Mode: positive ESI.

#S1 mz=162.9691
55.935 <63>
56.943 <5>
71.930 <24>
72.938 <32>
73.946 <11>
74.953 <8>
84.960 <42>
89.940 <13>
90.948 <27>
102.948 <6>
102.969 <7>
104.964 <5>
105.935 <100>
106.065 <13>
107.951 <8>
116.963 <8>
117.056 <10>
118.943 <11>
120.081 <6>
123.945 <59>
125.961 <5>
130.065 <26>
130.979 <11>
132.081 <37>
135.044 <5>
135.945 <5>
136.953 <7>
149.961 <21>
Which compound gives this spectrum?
Reads as inorganic or metal-containing ion. (p = 0.80) The spectrum may be mixed. Eluted at 141 s. CE 40.

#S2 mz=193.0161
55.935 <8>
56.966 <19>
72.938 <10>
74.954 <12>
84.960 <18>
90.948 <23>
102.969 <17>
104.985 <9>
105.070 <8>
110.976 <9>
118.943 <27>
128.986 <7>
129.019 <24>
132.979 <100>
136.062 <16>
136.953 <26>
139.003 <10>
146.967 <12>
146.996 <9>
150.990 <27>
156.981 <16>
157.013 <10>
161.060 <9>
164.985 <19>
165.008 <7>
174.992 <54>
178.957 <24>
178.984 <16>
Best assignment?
Reads as inorganic or metal-containing ion. (p = 0.80) The spectrum may be mixed. Eluted at 141 s. CE 40.

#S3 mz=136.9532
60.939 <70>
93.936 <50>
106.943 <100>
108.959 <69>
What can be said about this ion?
Reads as inorganic or metal-containing ion. (p = 0.80) The spectrum may be mixed. Eluted at 144 s. CE 40.

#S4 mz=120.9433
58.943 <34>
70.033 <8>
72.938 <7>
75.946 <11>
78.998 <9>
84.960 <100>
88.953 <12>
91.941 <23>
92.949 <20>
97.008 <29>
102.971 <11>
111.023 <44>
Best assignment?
Reads as inorganic or metal-containing ion. (p = 0.80) The spectrum may be mixed. Eluted at 142 s. CE 40.

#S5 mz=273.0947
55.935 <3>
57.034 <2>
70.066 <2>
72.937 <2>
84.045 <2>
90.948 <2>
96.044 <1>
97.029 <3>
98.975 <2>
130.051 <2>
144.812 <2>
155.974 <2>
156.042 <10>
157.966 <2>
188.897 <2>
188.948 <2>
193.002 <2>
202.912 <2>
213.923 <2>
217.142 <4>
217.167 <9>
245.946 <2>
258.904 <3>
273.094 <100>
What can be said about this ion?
Reads as inorganic or metal-containing ion. A better scan would help confirm this. (p = 0.78). Eluted at 143 s. CE 40.

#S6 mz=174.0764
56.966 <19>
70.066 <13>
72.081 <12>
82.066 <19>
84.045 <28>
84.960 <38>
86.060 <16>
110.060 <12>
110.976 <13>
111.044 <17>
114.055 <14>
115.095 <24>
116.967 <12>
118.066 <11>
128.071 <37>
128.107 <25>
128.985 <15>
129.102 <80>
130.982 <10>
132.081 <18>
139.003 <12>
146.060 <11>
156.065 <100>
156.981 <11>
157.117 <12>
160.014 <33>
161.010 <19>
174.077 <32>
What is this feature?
Ion formula probably C7H12NO4+. Another ion of the same compound would help confirm this. The spectrum may be mixed. Eluted at 142 s. CE 40.

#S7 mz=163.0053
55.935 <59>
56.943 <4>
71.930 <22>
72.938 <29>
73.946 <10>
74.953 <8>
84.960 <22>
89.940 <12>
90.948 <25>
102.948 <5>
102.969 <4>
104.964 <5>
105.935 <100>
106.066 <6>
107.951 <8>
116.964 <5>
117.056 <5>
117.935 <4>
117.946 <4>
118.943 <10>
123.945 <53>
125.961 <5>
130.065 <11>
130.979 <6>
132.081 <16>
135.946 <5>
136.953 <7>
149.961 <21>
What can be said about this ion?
Reads as inorganic or metal-containing ion. (p = 0.80) The spectrum may be mixed. Eluted at 144 s. CE 40.

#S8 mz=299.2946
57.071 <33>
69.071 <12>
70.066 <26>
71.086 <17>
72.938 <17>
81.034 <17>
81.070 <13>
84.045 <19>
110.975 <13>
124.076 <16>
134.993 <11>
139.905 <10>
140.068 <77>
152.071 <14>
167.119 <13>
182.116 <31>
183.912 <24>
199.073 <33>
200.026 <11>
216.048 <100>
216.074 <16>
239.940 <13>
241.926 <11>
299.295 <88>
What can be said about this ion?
By mass alone: 84.045 C4H6NO+, 81.070 C6H9+, 81.034 C5H5O+, 71.086 C5H11+, 70.066 C4H8N+, 57.071 C4H9+. Possible markers: 84.045 (glutamate or glutamine fragment), 70.066 (proline immonium). Formula: undetermined. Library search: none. The spectrum may be mixed. Eluted at 144 s. CE 40.

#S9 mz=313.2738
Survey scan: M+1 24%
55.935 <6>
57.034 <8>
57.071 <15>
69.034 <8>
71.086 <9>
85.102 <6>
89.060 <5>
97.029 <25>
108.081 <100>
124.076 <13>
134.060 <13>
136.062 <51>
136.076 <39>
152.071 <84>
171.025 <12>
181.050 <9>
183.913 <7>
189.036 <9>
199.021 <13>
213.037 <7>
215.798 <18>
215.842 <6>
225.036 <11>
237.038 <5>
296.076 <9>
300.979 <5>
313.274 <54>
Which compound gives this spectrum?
By mass alone: 108.081 C7H10N+, 97.029 C5H5O2+, 89.060 C4H9O2+, 85.102 C6H13+, 69.034 C4H5O+, 57.071 C4H9+, 57.034 C3H5O+. Formula: undetermined. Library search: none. Eluted at 143 s. CE 40.

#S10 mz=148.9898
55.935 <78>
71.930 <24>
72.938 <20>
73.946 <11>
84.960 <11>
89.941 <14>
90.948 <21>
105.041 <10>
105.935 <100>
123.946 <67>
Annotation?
Reads as inorganic or metal-containing ion. (p = 0.80) The spectrum may be mixed. Eluted at 144 s. CE 40.

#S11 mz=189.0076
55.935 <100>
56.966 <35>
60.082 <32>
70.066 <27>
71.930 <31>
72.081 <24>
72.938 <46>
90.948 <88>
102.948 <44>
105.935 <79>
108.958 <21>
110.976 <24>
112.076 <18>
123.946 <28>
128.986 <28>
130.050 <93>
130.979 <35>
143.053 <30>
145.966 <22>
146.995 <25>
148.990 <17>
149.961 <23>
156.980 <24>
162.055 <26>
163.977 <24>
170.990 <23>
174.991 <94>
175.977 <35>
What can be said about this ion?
Reads as inorganic or metal-containing ion. (p = 0.80) The spectrum may be mixed. Eluted at 143 s. CE 40.

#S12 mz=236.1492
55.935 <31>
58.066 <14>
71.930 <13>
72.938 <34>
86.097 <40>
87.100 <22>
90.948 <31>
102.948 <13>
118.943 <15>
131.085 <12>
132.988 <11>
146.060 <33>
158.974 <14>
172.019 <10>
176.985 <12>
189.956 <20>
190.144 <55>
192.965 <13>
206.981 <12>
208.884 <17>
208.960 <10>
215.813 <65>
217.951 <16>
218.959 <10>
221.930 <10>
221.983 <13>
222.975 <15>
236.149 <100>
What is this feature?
Ion formula probably C10H22NO5+. Much of the strong signal is not assigned to this ion. The spectrum may be mixed. Eluted at 143 s. CE 40.

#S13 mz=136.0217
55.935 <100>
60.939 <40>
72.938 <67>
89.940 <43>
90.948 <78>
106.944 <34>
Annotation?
Reads as inorganic or metal-containing ion. (p = 0.80) The spectrum may be mixed. Eluted at 142 s. CE 40.

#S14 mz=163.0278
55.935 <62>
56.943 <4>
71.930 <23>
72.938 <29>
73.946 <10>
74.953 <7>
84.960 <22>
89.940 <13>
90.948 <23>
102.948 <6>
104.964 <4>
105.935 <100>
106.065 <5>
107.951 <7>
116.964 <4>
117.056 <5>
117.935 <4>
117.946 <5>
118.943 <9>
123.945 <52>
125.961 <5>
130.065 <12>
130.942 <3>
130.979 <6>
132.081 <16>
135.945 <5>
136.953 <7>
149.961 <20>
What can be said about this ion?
Reads as inorganic or metal-containing ion. (p = 0.80) The spectrum may be mixed. Eluted at 143 s. CE 40.

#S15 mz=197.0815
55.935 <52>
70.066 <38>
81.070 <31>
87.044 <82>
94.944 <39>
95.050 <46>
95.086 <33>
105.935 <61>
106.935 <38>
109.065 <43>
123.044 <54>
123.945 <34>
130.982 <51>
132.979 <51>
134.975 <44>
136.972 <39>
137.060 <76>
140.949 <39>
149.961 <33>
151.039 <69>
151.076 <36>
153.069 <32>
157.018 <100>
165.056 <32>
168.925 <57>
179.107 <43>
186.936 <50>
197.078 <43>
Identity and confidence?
Neutral losses: CH4O to 165.056, CH2O2 to 151.076, C2H6O to 151.039, C2H4O2 to 137.060. By mass alone: 109.065 C7H9O+, 95.086 C7H11+, 95.050 C6H7O+, 87.044 C4H7O2+, 81.070 C6H9+. Formula: undetermined. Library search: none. The spectrum may be mixed. Eluted at 144 s. CE 40.

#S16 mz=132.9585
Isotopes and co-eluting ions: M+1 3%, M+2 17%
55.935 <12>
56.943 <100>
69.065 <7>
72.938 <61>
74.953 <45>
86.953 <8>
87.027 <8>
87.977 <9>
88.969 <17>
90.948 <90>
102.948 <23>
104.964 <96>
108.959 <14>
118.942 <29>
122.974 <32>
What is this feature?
Reads as inorganic or metal-containing ion. (p = 0.80). Eluted at 141 s. CE 40.

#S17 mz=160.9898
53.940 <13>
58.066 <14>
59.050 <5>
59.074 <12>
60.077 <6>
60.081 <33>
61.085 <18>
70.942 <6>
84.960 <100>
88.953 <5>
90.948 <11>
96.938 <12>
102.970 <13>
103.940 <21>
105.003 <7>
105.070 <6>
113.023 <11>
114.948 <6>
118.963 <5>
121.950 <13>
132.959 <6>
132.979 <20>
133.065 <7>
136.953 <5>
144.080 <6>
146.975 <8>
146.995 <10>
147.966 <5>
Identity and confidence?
Reads as inorganic or metal-containing ion. (p = 0.80) The spectrum may be mixed. Eluted at 144 s. CE 40.

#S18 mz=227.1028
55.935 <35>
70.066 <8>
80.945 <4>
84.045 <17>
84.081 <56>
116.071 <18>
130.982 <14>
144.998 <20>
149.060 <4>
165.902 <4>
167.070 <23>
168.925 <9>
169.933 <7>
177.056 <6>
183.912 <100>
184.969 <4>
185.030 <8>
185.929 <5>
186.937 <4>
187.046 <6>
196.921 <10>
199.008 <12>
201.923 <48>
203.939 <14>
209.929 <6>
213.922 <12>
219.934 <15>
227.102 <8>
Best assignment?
Ion formula probably C10H15N2O4+. This spectrum alone may not be enough to confirm it. Much of the strong signal is not assigned to this ion. The spectrum may be mixed. Eluted at 142 s. CE 40.

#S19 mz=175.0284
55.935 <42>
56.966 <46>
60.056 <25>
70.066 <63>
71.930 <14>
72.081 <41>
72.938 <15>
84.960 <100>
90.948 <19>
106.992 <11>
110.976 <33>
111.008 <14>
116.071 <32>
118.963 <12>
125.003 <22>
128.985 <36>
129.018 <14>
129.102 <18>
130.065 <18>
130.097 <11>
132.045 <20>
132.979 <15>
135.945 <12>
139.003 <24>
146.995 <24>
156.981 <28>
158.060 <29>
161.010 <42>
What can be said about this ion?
Reads as inorganic or metal-containing ion. A better scan would help confirm this. (p = 0.78) The spectrum may be mixed. Eluted at 142 s. CE 40.

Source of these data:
Organism: Triticum aestivum
Acquired on: Thermo Q Exactive HF-X Orbitrap
Strain: Zhoumai 22
Material: grain
Extract: 80% methanol
Method: positive polarity, C18
Sample: chromatography: Reversed phase; Thermo Hypersil GOLD C18 (100 x 2.1mm, 1.9um); sample source: wheat grains
Title: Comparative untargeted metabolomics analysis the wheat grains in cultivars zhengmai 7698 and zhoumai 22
